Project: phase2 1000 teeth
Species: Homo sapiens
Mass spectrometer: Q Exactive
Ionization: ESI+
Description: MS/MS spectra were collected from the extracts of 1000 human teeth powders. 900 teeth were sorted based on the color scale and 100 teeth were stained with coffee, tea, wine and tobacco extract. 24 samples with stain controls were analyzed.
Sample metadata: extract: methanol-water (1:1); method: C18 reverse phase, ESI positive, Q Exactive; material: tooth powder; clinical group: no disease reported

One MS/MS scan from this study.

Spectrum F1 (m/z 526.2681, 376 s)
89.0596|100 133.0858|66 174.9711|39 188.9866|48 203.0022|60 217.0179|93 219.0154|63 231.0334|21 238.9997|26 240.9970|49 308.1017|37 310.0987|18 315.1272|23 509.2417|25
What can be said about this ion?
Neutral losses: NH3 to 509.2417. Small ions: 133.0858 C6H13O3+, 89.0596 C4H9O2+. Possible markers: 133.0858 (polyethylene glycol unit), 89.0596 (polyethylene glycol unit). No confident formula. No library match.
